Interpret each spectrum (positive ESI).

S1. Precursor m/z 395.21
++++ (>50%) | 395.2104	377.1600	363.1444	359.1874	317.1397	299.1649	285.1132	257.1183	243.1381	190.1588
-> Probably not a sample metabolite as such: calcium adduct ion, CaC18H33N3O4+. Confidence 0.60. Elutes at 463 s.

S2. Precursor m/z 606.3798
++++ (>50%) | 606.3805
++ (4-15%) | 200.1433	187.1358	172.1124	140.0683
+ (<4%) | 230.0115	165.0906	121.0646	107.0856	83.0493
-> By mass alone: 172.1124 C12H14N+, 107.0856 C8H11+, 83.0493 C5H7O+. Formula: undetermined. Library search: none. Elutes at 499 s.

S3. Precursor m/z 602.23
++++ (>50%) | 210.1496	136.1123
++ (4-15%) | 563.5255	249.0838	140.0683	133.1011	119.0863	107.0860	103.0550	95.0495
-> By mass alone: 136.1123 C9H14N+, 119.0863 C9H11+, 107.0860 C8H11+, 103.0550 C8H7+, 95.0495 C6H7O+. Formula: undetermined. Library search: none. Elutes at 497 s.

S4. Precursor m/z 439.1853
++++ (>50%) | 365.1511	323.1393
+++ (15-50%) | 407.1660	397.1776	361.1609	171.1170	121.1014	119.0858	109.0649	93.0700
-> By mass alone: 121.1014 C9H13+, 119.0858 C9H11+, 109.0649 C7H9O+, 93.0700 C7H9+. Formula: undetermined. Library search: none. Elutes at 505 s.

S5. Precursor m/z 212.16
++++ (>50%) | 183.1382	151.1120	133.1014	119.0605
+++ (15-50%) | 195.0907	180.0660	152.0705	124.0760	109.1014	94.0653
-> Formula: undetermined. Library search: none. Elutes at 244 s.

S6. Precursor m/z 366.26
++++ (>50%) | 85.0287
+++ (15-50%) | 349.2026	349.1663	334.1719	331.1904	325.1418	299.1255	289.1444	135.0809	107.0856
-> By mass alone: 135.0809 C9H11O+, 107.0856 C8H11+, 85.0287 C4H5O2+. Formula: undetermined. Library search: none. Elutes at 526 s.

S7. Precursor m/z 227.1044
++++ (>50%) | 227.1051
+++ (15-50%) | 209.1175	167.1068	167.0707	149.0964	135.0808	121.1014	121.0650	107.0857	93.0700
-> By mass alone: 149.0964 C10H13O+, 135.0808 C9H11O+, 121.1014 C9H13+, 121.0650 C8H9O+, 107.0857 C8H11+, 93.0700 C7H9+. Formula: undetermined. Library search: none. Elutes at 357 s.

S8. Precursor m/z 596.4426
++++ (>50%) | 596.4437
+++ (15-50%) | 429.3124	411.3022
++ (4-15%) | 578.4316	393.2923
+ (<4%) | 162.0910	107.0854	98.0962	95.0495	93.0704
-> By mass alone: 107.0854 C8H11+. Formula: undetermined. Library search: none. Elutes at 503 s.

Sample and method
Source given for the study: environmental samples
Instrument: Q Exactive
Run details: latitude and longitude as deposited: 34.85 N, 121.49 W; extract: PPL solid-phase extraction, methanol elution; material: seawater dissolved organic matter; method: C18 reverse phase, positive ESI, Q Exactive
Dataset: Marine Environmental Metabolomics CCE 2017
